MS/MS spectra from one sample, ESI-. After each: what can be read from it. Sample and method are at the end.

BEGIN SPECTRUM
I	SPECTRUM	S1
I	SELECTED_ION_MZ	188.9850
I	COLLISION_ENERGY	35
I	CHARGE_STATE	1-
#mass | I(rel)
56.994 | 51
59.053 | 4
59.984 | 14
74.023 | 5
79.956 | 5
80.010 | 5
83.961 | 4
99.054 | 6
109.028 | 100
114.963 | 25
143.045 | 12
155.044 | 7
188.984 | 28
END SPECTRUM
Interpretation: Ion formula C6H5O5S-; adduct and structure open. This scan alone may not settle the call. Much of the strong signal is not assigned to this ion. The spectrum may be mixed. RT 2.4 min.

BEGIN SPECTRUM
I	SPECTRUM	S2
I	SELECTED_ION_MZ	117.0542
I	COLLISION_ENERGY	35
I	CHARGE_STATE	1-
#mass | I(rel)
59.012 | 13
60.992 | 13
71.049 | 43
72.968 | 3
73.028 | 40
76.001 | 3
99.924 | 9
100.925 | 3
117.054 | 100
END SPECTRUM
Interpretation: Precursor loses CH2O2 to 71.049, C4H8 to 60.992. RT 2.4 min.

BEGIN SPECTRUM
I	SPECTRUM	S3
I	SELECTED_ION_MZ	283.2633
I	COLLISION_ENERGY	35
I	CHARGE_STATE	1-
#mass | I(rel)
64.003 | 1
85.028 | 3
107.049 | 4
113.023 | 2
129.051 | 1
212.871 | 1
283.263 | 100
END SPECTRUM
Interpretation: C18H35O2-; most likely C18H36O2 as [M-H]-. No structure assigned. RT 2.6 min.

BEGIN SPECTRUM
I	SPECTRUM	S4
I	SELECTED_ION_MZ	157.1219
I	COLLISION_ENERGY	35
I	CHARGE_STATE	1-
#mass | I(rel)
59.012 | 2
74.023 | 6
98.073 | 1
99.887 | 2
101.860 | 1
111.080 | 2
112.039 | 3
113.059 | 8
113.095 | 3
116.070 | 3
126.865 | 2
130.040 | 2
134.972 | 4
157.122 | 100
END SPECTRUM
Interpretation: Precursor loses C2H6O to 111.080. RT 2.4 min.

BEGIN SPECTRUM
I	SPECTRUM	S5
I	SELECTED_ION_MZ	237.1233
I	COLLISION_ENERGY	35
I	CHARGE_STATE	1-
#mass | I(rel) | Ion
51.043 | 2 | 
193.134 | 17 | C11H17N2O- (loss of CO2)
237.123 | 100 | C12H17N2O3- precursor
END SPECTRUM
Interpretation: Best ion formula, uncertain: C12H17N2O3-. This scan alone may not settle the call. (p = 0.70). RT 2.4 min.

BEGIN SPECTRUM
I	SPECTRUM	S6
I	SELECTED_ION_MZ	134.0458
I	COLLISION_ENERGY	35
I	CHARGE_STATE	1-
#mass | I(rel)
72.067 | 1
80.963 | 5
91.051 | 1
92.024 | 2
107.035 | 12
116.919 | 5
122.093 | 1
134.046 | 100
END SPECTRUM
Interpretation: Precursor loses HCN to 107.035. By mass alone: 107.035 C3H7O4-. RT 2.5 min.

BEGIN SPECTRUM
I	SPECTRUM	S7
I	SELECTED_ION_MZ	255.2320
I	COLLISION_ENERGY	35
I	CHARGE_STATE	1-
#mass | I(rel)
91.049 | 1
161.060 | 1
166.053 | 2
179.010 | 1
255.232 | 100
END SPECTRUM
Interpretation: Best ion formula, uncertain: C16H31O2-. RT 2.5 min.

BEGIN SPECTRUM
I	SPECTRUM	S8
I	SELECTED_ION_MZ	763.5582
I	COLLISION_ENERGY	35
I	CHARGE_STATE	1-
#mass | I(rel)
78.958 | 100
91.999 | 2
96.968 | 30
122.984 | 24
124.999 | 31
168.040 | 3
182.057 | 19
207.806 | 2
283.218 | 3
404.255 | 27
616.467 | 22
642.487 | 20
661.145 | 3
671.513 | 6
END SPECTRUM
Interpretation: Best ion formula, uncertain: C40H80N2O9P-. RT 2.6 min.

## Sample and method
Source: Mus musculus
Instrument: Thermo Q Exactive Orbitrap
Genotype: Akita (diabetic dam)
Method: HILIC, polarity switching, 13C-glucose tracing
Material: placenta
Run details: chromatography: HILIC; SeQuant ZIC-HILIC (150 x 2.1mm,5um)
Data set: Atlas of fetal metabolism during mid-to-late gestation and diabetic pregnancy. Dynamic Labelling experiment.
